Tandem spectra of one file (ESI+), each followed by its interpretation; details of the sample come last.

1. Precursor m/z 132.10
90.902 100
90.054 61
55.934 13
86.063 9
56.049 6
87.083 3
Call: Small ions: 56.049 C3H6N+. tR 1.3 min.

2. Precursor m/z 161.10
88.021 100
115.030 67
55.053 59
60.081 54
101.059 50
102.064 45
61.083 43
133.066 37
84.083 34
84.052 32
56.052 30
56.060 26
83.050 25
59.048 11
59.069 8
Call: Likely inorganic or metal-containing ion. A better scan would help confirm this. (p = 0.78). tR 1.3 min.

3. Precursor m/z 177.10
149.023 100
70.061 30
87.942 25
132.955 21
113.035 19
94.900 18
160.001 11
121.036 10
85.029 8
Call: Likely inorganic or metal-containing ion. A better scan would help confirm this. (p = 0.78). tR 1.3 min.

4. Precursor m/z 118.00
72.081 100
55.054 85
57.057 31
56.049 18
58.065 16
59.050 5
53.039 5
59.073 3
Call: Likely inorganic or metal-containing ion. A better scan would help confirm this. (p = 0.78). tR 1.3 min.

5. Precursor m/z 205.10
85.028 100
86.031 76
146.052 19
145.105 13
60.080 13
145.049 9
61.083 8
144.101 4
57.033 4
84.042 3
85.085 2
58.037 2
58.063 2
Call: Likely inorganic or metal-containing ion. A better scan would help confirm this. (p = 0.78). tR 1.3 min.

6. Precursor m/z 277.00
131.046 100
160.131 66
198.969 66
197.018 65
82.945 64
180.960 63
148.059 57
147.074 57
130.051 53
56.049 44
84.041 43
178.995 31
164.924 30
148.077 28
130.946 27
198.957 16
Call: Likely inorganic or metal-containing ion. A better scan would help confirm this. (p = 0.78). tR 1.3 min.

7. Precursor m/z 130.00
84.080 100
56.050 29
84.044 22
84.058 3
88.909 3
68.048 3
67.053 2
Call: Likely inorganic or metal-containing ion. A better scan would help confirm this. (p = 0.78). tR 1.3 min.

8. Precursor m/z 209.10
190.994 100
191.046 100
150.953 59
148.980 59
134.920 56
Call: Likely inorganic or metal-containing ion. A better scan would help confirm this. (p = 0.78). tR 1.3 min.

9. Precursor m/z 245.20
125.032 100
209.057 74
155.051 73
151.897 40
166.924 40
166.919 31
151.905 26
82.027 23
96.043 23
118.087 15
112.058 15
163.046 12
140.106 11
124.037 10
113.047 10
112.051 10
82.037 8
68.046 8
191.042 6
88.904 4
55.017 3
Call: Likely inorganic or metal-containing ion. A better scan would help confirm this. (p = 0.78). tR 1.3 min.

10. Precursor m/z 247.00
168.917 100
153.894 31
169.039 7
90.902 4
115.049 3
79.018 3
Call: Likely inorganic or metal-containing ion. (p = 0.80). tR 1.3 min.

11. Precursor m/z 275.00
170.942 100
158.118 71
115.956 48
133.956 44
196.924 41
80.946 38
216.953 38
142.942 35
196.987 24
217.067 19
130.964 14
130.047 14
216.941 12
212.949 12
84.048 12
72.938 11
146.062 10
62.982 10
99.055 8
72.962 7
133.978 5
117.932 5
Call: Likely inorganic or metal-containing ion. A better scan would help confirm this. (p = 0.78). tR 1.3 min.

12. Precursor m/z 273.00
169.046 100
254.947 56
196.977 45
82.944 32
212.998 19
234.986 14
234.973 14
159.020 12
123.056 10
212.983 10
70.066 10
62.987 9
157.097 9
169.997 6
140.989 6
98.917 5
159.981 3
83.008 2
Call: Likely inorganic or metal-containing ion. A better scan would help confirm this. (p = 0.78). tR 1.3 min.

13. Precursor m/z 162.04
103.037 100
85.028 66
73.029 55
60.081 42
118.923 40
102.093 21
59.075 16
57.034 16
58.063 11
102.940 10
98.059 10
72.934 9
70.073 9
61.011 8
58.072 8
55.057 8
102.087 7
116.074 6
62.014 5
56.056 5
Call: Small ions: 85.028 C4H5O2+, 73.029 C3H5O2+. Often a marker: 85.028 (the acylcarnitine marker); isomers are possible. tR 1.3 min.

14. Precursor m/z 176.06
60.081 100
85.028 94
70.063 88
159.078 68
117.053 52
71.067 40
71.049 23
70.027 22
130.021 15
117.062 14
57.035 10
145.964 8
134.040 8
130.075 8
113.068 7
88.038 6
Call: Likely inorganic or metal-containing ion. A better scan would help confirm this. (p = 0.78). tR 1.3 min.

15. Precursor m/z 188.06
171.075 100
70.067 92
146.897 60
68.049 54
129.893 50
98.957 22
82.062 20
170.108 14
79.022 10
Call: Likely inorganic or metal-containing ion. A better scan would help confirm this. (p = 0.78). tR 1.3 min.

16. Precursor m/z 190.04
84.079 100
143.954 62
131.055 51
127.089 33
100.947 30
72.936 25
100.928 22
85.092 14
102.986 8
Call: Likely inorganic or metal-containing ion. A better scan would help confirm this. (p = 0.78). tR 1.3 min.

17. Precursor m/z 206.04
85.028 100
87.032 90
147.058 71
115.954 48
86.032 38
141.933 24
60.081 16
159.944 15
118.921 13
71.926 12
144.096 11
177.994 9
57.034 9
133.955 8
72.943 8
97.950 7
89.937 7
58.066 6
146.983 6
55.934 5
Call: Likely inorganic or metal-containing ion. A better scan would help confirm this. (p = 0.78). tR 1.3 min.

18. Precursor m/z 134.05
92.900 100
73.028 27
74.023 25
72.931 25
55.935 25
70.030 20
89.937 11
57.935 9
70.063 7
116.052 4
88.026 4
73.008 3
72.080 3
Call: Likely inorganic or metal-containing ion. A better scan would help confirm this. (p = 0.78). tR 1.4 min.

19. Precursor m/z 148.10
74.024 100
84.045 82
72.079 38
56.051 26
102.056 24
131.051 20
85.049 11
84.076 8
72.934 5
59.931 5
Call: Likely inorganic or metal-containing ion. A better scan would help confirm this. (p = 0.76). tR 1.4 min.

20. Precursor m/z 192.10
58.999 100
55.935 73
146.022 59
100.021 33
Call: Likely inorganic or metal-containing ion. A better scan would help confirm this. (p = 0.78). tR 1.4 min.

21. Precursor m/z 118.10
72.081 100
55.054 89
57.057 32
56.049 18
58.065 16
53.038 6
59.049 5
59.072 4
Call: No confident match or formula. tR 1.4 min.

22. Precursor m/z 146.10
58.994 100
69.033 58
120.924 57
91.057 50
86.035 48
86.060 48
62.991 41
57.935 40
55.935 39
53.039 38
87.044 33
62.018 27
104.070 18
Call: Likely inorganic or metal-containing ion. A better scan would help confirm this. (p = 0.78). tR 1.4 min.

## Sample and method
Source: Mus musculus
MS platform: ABI Sciex 5600 TripleTOF
Run details: material: serum; treatment: none (chow diet); genotype: Ahr knockout (Ahr-/-); chromatography: Reversed phase; ACQUITY UPLC BEH C18 (100 x 2.1mm,1.7um)
Study: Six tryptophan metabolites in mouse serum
